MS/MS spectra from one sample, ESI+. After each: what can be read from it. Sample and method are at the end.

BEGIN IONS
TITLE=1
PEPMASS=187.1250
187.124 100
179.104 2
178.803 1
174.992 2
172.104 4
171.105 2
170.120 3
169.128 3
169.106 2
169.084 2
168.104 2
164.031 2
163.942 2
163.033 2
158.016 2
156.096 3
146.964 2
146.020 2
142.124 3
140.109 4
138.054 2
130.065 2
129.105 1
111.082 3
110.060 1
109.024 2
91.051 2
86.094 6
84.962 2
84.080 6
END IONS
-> Fragments with one fitting formula: 84.080 C5H10N+. Elutes at 148 s.

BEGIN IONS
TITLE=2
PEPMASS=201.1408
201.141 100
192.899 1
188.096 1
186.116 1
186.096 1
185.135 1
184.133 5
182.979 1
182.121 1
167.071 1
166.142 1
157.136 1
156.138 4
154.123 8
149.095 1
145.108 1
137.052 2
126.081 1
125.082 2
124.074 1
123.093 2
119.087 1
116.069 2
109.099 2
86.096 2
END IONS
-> Precursor loses C6H6 to 123.093. Fragments with one fitting formula: 123.093 C7H11N2+, 86.096 C5H12N+. Elutes at 168 s.

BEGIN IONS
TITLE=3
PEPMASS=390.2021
390.202 100 C18H29N3NaO5+ (precursor)
388.306 5
388.227 16
388.154 10
379.197 5
374.169 6 C17H25N3NaO5+ loss of CH4
373.196 5
371.137 7
370.230 6
367.251 5
313.151 15 C16H22N2NaO3+ loss of C2H7NO2
293.152 16
291.176 19
290.214 7
275.132 5 C16H19O4+
273.111 6
260.157 5 C9H23N3NaO4+
257.099 5
255.138 6
245.127 5
235.137 5
232.103 5
222.123 6
213.130 6 C15H17O+
196.136 5 C11H18NO2+
180.063 10
171.119 5 C13H15+
170.056 5
166.088 15 C9H12NO2+
148.074 5
143.119 5 C7H15N2O+
120.082 13 C8H10N+
116.069 18
110.073 6 C5H8N3+
86.095 9 C5H12N+
84.044 5 C4H6NO+
END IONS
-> Best ion formula, uncertain: C18H29N3NaO5+. This ion alone may not settle the call. (p = 0.75). Elutes at 178 s.

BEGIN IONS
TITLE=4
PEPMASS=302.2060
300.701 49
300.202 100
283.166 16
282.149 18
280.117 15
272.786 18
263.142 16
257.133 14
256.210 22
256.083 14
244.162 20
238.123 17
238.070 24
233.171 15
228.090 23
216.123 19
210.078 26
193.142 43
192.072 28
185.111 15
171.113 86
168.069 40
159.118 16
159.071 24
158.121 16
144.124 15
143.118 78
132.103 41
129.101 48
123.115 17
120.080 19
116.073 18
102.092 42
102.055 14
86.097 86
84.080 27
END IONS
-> Fragments with one fitting formula: 116.073 C5H10NO2+, 102.055 C4H8NO2+, 86.097 C5H12N+, 84.080 C5H10N+. Elutes at 160 s.

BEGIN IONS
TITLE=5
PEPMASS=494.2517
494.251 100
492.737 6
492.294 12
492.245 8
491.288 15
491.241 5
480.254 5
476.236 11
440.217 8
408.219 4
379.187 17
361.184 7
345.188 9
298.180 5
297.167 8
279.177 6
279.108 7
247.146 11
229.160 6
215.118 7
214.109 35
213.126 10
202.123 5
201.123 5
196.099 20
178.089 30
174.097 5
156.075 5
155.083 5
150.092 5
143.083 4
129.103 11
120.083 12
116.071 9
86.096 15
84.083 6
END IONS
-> Precursor loses 3 H2O to 440.217. Fragments with one fitting formula: 116.071 C5H10NO2+, 86.096 C5H12N+. Elutes at 158 s.

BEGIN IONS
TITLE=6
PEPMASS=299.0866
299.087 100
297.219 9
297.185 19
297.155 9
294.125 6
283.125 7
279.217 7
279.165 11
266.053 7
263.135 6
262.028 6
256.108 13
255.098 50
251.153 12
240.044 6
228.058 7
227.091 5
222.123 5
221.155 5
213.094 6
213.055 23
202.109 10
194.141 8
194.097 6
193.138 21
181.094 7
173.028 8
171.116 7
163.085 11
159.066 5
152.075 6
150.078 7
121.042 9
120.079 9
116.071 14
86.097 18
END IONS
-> Precursor loses CO2 to 255.098. Fragments with one fitting formula: 116.071 C5H10NO2+, 86.097 C5H12N+. Elutes at 166 s.

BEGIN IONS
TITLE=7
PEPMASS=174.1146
174.114 68 C8H16NO3+ (precursor)
159.076 5
159.031 4
156.104 25 C8H14NO2+ loss of H2O
156.073 6
150.012 5
146.170 6
142.055 6
134.060 7
133.102 18
132.103 80 C6H14NO2+ loss of C2H2O
131.060 5
130.053 5
129.109 6
129.094 8
128.109 100 C7H14NO+ loss of CH2O2
111.080 5 C7H11O+ loss of CH5NO2
110.097 6 C7H12N+ loss of CH2O2 + H2O
98.988 6
86.096 90 C5H12N+ loss of C3H4O3
END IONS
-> [M+H]+ of C8H15NO3; a weak lead is N-acetyl-l-leucine, CC(=O)NC(CC(C)C)C(=O)O or something close to it. Class: Carboxylic acids and derivatives. (p = 0.61). Elutes at 148 s.
Possible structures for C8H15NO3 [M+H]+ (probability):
- 61% N-acetyl-l-leucine, CC(=O)NC(CC(C)C)C(=O)O
- 6% N-Acetyl-allo-isoleucine, CCC(C)C(NC(C)=O)C(=O)O
- 6% N-acetyl-d-norleucine, CCCCC(NC(C)=O)C(=O)O
- 27% not listed

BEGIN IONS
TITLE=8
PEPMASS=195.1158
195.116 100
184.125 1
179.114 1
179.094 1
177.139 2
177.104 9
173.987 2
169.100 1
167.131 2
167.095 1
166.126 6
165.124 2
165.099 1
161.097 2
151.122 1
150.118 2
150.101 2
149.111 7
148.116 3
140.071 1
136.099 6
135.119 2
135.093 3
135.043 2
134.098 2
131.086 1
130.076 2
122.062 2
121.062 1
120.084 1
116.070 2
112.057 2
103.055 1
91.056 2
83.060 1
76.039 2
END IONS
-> Precursor loses CH2O2 to 149.111, C2H4O2 to 135.093, C2H5NO2 to 120.084. Fragments with one fitting formula: 76.039 C2H6NO2+. Elutes at 138 s.

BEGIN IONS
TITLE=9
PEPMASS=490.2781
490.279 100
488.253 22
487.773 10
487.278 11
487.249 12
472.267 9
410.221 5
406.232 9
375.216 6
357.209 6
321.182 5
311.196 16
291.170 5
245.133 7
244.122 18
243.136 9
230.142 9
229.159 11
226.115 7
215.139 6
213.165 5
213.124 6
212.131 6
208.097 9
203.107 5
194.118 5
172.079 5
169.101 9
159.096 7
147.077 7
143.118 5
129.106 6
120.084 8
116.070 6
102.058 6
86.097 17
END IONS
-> Precursor loses H2O to 472.267. Fragments with one fitting formula: 116.070 C5H10NO2+, 86.097 C5H12N+. Elutes at 145 s.

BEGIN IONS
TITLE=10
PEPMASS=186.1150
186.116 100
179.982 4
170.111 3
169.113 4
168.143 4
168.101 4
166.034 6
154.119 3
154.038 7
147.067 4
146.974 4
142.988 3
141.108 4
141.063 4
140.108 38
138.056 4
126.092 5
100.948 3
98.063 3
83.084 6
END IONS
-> Ranked ion formulas (unconfirmed): C9H16NO3+ (34% of fragment height). The first would be C9H15NO3 as [M+H]+. Assuming C9H16NO3+: fragments: 168.101 C9H14NO2+, 140.108 C8H14NO+, 138.056 C7H8NO2+, 126.092 C7H12NO+. Elutes at 160 s.

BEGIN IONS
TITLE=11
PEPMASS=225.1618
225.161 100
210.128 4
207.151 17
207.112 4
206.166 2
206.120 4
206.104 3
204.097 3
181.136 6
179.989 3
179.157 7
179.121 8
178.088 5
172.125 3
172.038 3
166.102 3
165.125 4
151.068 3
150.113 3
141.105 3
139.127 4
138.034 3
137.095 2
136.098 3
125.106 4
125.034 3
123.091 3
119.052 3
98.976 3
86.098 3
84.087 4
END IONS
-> Precursor loses H2O to 207.151, CH2O2 to 179.157, C2H6O to 179.121. Fragments with one fitting formula: 86.098 C5H12N+. Elutes at 131 s.

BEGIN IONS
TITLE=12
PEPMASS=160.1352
160.135 100 C8H18NO2+ (precursor)
154.106 2
149.043 5
142.065 2
131.025 3
115.049 4
114.127 13 C7H16N+ loss of CH2O2
114.093 2
103.072 2
98.953 3
94.945 3
93.067 2
88.076 4 C4H10NO+ loss of C4H8O
87.099 4
86.096 95 C5H12N+ loss of C3H6O2
84.080 3
76.071 9
76.032 1
74.952 3
END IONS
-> Ion formula C8H18NO2+; adduct and structure open. A better scan would help confirm this. (p = 0.98). Elutes at 133 s.

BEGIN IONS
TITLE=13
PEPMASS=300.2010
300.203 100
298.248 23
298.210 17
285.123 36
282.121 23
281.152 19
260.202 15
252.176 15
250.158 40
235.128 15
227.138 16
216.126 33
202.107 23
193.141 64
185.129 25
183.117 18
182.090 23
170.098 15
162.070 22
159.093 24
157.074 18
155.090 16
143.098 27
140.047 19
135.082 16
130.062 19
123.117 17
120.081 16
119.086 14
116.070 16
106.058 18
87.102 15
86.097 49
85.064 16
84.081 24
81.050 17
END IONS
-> Fragments with one fitting formula: 116.070 C5H10NO2+, 86.097 C5H12N+, 84.081 C5H10N+. Elutes at 145 s.

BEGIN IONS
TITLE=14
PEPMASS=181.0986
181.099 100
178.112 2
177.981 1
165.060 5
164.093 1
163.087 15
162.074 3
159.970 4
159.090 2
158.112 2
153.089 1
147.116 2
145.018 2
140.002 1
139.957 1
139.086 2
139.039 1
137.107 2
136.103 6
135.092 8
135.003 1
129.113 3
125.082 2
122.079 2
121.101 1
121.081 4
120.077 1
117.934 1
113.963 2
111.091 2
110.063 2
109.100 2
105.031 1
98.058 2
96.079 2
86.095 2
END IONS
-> Best ion formula, uncertain: C9H13N2O2+. Elutes at 133 s.

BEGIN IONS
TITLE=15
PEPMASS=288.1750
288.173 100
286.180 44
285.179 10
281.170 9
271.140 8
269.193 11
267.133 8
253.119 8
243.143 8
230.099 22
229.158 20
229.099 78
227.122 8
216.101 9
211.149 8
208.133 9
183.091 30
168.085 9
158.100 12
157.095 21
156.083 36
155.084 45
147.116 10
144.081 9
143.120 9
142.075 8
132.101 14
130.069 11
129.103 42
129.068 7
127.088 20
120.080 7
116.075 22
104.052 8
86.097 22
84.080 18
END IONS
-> Fragments with one fitting formula: 86.097 C5H12N+, 84.080 C5H10N+. Elutes at 139 s.

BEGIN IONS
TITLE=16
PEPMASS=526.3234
526.322 100 C25H44N5O7+ (precursor)
524.793 9
524.310 13
524.291 12
524.268 11
523.289 10
523.247 10
514.266 7
431.227 7 C22H31N4O5+ loss of C3H13NO2
424.195 6
411.260 7 C20H35N4O5+
393.259 12 C18H37N2O7+
382.172 6 C16H24N5O6+
330.186 6
312.198 16
294.187 10
285.166 7
284.159 22
264.148 8
235.107 6
229.158 7
217.122 12 C14H17O2+
215.143 17
213.123 10
211.144 15 C11H19N2O2+
200.138 7
197.131 33 C10H17N2O2+
181.106 6
173.131 9
169.136 6 C9H17N2O+
141.108 7
130.087 6 C6H12NO2+
129.104 9 C6H13N2O+
120.082 13 C8H10N+
116.070 20
86.097 23 C5H12N+
END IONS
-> Ion C25H44N5O7+, likely [M+H]+ of C25H43N5O7; structure open. Class: Polypeptides. A better scan would help confirm this. (p = 0.85). Elutes at 180 s.

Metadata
Source: Mus musculus
Mass spectrometer: maXis
Preparation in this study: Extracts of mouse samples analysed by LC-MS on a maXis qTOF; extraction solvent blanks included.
Run details: model: MUP-uPA; genotype: Cd8a knockout
Data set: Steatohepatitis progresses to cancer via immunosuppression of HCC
Tags: HCC, NAFLD, NASH
